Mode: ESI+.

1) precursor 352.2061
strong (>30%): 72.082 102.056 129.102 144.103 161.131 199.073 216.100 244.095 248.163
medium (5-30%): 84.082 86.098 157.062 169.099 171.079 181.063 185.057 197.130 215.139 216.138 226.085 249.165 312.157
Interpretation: Low-mass fragments fit 144.103 C7H14NO2+, 84.082 C5H10N+, 72.082 C4H10N+. No formula scored well. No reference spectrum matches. Elutes at 1.4 min.

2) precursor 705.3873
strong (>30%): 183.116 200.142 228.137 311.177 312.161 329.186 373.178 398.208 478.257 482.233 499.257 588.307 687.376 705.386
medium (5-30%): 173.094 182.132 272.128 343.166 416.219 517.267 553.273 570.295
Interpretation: Neutral losses: H2O to 687.376. Formula candidates: C42H52F3N2O4+, score 0.84; C44H53N2O6+, score 0.14. Top candidate: [M+H]+ of C42H51F3N2O4. If C42H52F3N2O4+: fragment formulas: 687.376 C42H50F3N2O3+, 553.273 C36H38FO4+, 182.132 C11H17FN+, 173.094 C12H13O+. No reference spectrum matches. Elutes at 2.2 min.

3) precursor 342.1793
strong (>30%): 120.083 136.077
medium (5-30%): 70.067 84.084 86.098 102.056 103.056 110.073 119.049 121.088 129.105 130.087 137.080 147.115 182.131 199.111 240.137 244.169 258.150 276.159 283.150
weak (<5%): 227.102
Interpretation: Low-mass fragments fit 130.087 C6H12NO2+, 102.056 C4H8NO2+. No formula scored well. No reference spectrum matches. Elutes at 2.2 min.

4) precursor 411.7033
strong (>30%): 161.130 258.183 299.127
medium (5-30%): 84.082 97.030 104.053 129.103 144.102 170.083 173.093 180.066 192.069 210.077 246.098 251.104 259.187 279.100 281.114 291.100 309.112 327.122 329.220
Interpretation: Low-mass fragments fit 97.030 C5H5O2+, 84.082 C5H10N+. No formula scored well. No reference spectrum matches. Elutes at 1.4 min.

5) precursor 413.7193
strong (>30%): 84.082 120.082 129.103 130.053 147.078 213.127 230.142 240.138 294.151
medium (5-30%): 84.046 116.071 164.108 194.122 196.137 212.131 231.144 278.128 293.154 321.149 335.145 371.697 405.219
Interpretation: Low-mass fragments fit 129.103 C6H13N2O+, 116.071 C5H10NO2+, 84.082 C5H10N+. No formula scored well. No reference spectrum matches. Elutes at 2.0 min.

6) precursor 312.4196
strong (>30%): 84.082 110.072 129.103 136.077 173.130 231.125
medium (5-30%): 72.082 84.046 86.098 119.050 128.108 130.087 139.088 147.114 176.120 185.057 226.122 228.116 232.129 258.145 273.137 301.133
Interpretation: Low-mass fragments fit 86.098 C5H12N+, 84.082 C5H10N+, 84.046 C4H6NO+, 72.082 C4H10N+. No formula scored well. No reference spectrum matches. Elutes at 1.5 min.

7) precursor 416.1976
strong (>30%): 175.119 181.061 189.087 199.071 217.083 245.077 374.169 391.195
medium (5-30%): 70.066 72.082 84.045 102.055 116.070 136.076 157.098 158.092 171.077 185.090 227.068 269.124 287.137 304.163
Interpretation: Low-mass fragments fit 116.070 C5H10NO2+, 102.055 C4H8NO2+, 84.045 C4H6NO+, 72.082 C4H10N+, 70.066 C4H8N+. Formula candidates: C22H30N3O3S+, score 0.11. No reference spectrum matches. Elutes at 0.7 min.

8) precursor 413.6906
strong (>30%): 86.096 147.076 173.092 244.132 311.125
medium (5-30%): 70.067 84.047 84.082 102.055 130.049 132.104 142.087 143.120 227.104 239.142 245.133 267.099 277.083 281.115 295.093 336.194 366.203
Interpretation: Low-mass fragments fit 102.055 C4H8NO2+, 86.096 C5H12N+, 84.082 C5H10N+. No formula scored well. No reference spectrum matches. Elutes at 1.3 min.

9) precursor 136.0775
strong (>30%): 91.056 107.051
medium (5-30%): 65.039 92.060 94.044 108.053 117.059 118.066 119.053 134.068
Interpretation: Neutral losses: CH3NO to 91.056. Formula candidates: C5H14NOS+, score 0.69. Top candidate: [M+H]+ of C5H13NOS. If C5H14NOS+: main product ions: 119.053 C5H11OS+, 118.066 C5H12NS+, 107.051 C4H11OS+, 91.056 C4H11S+, 65.039 C5H5+. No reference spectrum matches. Elutes at 2.1 min.

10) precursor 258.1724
strong (>30%): 86.098 141.104 175.121
medium (5-30%): 70.067 98.025 110.025 [C5H4NO2+] 112.088 113.109 115.088 116.072 124.040 [C6H6NO2+] 130.099 138.094 155.121 156.115 158.094 [C11H12N+] 166.090
weak (<5%): 87.057 171.114 176.124 185.105 253.167
Interpretation: Ion formula probably C13H24NO4+. The call may need more than this one scan. (p = 0.65). Elutes at 2.0 min.
Possible structures for C13H23NO4 [M+H]+ (probability): 4-oxo-4-(2,2,6,6-tetramethylpiperidin-4-yl)oxybutanoic acid, CC1(C)CC(OC(=O)CCC(=O)O)CC(C)(C)N1 0.22 | other 0.78

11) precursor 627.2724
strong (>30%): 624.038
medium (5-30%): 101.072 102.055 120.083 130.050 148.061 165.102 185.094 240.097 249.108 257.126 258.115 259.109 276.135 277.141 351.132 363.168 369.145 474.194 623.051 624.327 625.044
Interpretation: Low-mass fragments fit 102.055 C4H8NO2+, 101.072 C4H9N2O+. No formula scored well. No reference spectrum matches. Elutes at 1.4 min.

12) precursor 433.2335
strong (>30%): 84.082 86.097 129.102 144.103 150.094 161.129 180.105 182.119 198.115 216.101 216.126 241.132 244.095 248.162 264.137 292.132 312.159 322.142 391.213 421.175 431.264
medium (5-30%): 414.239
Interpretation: Low-mass fragments fit 144.103 C7H14NO2+, 86.097 C5H12N+. No formula scored well. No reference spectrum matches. Elutes at 1.6 min.

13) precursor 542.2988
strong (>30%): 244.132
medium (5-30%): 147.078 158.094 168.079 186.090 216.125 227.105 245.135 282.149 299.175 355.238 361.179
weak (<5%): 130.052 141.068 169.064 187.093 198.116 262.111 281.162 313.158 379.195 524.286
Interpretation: Formula candidates: C33H40N3O4+, score 0.16. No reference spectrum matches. Elutes at 1.9 min.

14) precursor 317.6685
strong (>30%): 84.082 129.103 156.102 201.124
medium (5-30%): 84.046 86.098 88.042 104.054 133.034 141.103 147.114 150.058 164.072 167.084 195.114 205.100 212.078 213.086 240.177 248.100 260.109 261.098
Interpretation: Low-mass fragments fit 86.098 C5H12N+, 84.082 C5H10N+, 84.046 C4H6NO+. No formula scored well. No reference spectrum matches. Elutes at 1.4 min.

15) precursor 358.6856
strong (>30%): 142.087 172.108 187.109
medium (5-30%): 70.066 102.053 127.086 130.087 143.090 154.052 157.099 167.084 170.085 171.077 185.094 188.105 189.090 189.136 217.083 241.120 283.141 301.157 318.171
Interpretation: Low-mass fragments fit 102.053 C4H8NO2+, 70.066 C4H8N+. No formula scored well. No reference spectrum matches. Elutes at 1.2 min.

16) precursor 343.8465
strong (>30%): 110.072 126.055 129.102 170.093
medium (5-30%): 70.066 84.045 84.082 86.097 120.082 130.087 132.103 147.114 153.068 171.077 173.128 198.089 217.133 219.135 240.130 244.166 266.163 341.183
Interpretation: Low-mass fragments fit 132.103 C6H14NO2+, 86.097 C5H12N+, 84.082 C5H10N+, 84.045 C4H6NO+, 70.066 C4H8N+. No formula scored well. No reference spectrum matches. Elutes at 0.8 min.

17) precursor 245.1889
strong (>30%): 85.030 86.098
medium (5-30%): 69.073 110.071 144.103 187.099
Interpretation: Low-mass fragments fit 144.103 C7H14NO2+, 85.030 C4H5O2+. No formula scored well. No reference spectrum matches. Elutes at 1.8 min.

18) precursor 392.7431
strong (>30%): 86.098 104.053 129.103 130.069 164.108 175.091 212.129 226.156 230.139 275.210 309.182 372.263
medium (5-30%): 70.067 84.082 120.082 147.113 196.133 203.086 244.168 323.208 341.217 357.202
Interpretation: Low-mass fragments fit 86.098 C5H12N+, 84.082 C5H10N+, 70.067 C4H8N+. No formula scored well. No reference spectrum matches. Elutes at 0.9 min.

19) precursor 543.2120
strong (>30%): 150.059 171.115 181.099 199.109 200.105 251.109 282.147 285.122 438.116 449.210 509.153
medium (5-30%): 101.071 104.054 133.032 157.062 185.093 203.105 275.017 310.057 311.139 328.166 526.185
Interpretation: Neutral losses: NH3 to 526.185. Low-mass fragments fit 101.071 C4H9N2O+. Formula candidates: C28H35N2O7S+, score 0.15; C23H35N4O9S+, score 0.10. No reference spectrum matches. Elutes at 1.7 min.

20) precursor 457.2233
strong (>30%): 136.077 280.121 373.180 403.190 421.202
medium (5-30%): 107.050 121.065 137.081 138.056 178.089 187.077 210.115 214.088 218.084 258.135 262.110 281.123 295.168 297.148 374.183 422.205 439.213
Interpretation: Neutral losses: H2O to 439.213, 2 H2O to 421.202, 3 H2O to 403.190, C6H10O5 to 295.168. No formula scored well. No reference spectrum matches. Elutes at 1.7 min.

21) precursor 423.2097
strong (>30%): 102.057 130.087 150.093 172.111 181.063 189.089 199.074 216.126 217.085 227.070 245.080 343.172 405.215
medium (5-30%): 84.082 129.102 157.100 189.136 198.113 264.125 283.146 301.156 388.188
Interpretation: Low-mass fragments fit 130.087 C6H12NO2+, 84.082 C5H10N+. No formula scored well. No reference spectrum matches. Elutes at 2.2 min.

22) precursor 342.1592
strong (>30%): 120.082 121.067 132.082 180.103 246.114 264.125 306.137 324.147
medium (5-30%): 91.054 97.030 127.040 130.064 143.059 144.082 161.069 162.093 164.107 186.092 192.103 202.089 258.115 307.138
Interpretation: Neutral losses: H2O to 324.147, 2 H2O to 306.137. Low-mass fragments fit 91.054 C7H7+. Formula candidates: C19H21FN3O2+, score 0.22. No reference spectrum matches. Elutes at 1.7 min.

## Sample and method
Source: Mus musculus
Mass spectrometer: impact
Method: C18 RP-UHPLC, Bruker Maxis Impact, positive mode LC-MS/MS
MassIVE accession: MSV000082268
